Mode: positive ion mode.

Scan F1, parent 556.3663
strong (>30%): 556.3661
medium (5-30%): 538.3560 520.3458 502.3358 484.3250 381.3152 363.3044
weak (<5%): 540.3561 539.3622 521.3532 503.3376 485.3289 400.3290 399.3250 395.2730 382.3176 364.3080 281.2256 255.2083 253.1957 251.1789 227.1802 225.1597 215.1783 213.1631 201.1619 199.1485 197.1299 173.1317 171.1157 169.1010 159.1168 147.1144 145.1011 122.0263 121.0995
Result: Fragments with one fitting formula: 173.1317 C13H17+, 171.1157 C13H15+. RT = 6.4 min

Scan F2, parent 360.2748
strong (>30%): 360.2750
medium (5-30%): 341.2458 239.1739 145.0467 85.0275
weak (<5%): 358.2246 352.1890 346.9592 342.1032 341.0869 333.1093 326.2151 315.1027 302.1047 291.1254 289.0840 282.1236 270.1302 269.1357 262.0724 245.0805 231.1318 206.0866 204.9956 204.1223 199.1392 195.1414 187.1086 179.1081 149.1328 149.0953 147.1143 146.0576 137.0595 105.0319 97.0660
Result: Fragments with one fitting formula: 149.0953 C10H13O+, 137.0595 C8H9O2+, 85.0275 C4H5O2+. RT = 6.4 min

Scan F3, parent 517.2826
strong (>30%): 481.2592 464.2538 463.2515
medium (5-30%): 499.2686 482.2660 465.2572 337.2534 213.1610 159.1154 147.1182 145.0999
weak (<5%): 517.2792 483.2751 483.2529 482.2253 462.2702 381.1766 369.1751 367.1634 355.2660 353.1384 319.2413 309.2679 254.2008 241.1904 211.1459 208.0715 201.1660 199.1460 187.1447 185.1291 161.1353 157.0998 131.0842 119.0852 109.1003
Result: The ion is C26H45O8S+. RT = 6.4 min

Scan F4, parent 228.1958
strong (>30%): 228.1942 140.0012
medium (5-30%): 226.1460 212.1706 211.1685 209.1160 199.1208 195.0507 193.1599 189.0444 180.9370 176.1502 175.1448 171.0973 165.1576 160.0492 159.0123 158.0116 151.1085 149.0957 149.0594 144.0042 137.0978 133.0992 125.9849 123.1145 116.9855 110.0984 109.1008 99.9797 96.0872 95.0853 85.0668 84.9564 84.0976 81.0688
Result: Ion formula probably C13H26NO2+. RT = 6.5 min

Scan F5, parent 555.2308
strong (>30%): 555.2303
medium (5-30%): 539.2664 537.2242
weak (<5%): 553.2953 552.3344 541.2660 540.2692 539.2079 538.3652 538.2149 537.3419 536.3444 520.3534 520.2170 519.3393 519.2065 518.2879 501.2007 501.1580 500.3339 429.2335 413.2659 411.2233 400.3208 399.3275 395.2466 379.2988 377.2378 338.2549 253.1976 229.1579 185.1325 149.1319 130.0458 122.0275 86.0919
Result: Neutral losses: 2 H2O to 519.2065. Fragments with one fitting formula: 149.1319 C11H17+. RT = 6.3 min

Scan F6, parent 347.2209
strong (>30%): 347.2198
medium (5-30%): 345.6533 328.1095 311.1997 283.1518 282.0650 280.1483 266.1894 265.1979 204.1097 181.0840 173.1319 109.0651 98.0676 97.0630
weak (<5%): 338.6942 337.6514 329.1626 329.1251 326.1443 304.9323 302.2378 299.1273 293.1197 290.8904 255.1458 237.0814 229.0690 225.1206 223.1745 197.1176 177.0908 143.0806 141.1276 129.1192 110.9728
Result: Ion formula probably C21H31O4+. RT = 6.4 min

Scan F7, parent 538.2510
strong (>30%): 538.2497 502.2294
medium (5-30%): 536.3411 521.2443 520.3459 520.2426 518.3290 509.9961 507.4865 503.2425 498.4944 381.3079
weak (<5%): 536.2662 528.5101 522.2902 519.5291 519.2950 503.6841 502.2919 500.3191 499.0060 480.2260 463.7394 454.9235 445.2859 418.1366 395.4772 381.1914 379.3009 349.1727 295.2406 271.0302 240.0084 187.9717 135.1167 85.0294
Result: Neutral losses: 2 H2O to 502.2294. Fragments with one fitting formula: 135.1167 C10H15+. RT = 6.6 min

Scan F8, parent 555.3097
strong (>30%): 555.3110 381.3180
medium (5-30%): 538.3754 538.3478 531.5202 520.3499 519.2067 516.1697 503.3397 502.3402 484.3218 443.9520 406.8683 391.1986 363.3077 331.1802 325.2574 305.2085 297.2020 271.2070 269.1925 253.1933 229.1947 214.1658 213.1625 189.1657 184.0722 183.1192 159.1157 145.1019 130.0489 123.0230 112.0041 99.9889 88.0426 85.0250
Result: Fragments with one fitting formula: 159.1157 C12H15+, 130.0489 C5H8NO3+. RT = 6.4 min

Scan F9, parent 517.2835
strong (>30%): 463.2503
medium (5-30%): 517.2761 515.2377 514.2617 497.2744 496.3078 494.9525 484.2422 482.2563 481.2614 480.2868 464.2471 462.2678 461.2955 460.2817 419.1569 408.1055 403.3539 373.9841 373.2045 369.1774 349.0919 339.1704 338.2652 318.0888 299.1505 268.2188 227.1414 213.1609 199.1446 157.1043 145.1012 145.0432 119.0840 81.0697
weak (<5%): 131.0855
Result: Tentatively CC(CCC(=O)OCCS(=O)(=O)O)C1CCC2C3C(O)CC4CC(O)CCC4(C)C3CC(O)C12C (C26H44O8S, [M+H]+). This scan alone may not settle the call. RT = 6.4 min.
Structure candidates for C26H44O8S [M+H]+, most likely first: CC(CCC(=O)OCCS(=O)(=O)O)C1CCC2C3C(O)CC4CC(O)CCC4(C)C3CC(O)C12C, p=0.58 | none of these, p=0.42
Assigned peaks: 81.0697 = C6H9+ | 119.0840 = C9H11+ | 131.0855 = C10H11+ | 145.1012 = C11H13+ | 157.1043 = C9H17S+ | 227.1414 = C16H19O+ | 299.1505 = C12H27O6S+ | 349.0919 = C14H21O8S+ | 463.2503 = C26H39O5S+ (loss of 3 H2O) | 517.2761 = C26H45O8S+ (precursor)

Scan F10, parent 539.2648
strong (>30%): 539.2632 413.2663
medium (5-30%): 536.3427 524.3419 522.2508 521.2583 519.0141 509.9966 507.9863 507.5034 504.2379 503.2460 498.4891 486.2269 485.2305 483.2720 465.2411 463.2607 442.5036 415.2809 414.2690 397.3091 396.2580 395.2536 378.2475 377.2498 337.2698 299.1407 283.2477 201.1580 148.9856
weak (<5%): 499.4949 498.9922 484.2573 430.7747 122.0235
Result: The ion is C26H44NaO8S+. This ion alone may not settle the call. RT = 6.3 min

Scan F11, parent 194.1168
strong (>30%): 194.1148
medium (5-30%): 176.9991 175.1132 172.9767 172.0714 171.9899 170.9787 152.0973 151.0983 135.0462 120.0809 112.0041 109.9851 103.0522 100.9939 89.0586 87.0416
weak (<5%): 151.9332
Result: Neutral losses: C3H9NO2 to 103.0522. Fragments with one fitting formula: 89.0586 C4H9O2+. Often a marker: 89.0586 (polyethylene glycol unit); isomers are possible. RT = 6.6 min

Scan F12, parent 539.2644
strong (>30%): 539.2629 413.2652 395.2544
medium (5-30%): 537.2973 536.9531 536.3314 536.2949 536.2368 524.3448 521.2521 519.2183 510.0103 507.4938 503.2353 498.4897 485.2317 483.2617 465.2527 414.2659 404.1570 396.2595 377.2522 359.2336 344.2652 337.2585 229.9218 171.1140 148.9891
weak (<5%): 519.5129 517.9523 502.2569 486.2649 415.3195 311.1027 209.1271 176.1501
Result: Tentatively CC(CCC(=O)OCCS(=O)(=O)O)C1CCC2C3C(O)CC4CC(O)CCC4(C)C3CC(O)C12C (C26H44O8S, [M+Na]+). Likely class: Steroids and steroid derivatives. This ion alone may not settle the call. RT = 6.4 min.
Assigned peaks: 148.9891 = C4H5O4S+ | 377.2522 = C19H37O7+ | 413.2652 = C24H38NaO4+ | 521.2521 = C26H42NaO7S+ (loss of H2O) | 539.2629 = C26H44NaO8S+ (precursor)

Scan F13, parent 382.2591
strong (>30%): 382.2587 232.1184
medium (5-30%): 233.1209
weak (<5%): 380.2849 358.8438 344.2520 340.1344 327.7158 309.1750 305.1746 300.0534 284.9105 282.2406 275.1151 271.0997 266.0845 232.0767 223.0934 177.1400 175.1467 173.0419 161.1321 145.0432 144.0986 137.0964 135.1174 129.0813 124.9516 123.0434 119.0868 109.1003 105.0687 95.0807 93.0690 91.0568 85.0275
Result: Ion formula probably C21H36NO5+. This scan alone may not settle the call. RT = 6.4 min

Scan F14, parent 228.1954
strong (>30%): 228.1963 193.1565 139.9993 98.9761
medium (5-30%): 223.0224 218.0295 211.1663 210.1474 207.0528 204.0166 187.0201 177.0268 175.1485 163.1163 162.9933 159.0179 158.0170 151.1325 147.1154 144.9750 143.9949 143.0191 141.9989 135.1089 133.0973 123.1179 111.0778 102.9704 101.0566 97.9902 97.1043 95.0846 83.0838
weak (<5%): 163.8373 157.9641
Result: Neutral losses: H2O + NH3 to 193.1565. Fragments with one fitting formula: 95.0846 C7H11+. RT = 6.5 min

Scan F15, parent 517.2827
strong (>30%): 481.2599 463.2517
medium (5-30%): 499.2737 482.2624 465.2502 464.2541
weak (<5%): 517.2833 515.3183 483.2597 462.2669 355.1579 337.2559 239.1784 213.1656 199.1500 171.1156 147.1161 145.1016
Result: The ion is C26H45O8S+. RT = 6.3 min

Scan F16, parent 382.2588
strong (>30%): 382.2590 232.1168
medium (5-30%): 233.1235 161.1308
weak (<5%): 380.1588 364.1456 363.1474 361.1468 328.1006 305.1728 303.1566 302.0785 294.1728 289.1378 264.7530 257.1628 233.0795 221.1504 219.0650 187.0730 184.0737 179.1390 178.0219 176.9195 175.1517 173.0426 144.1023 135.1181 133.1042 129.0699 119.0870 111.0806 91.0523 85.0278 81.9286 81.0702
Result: Fragments with one fitting formula: 85.0278 C4H5O2+. Formula candidates: C21H36NO5+ (score 0.25, explains 33%). RT = 6.4 min

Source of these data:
Sample origin: Mus musculus
Mass spectrometer: maXis
Study: CalTech murine model autism study
MassIVE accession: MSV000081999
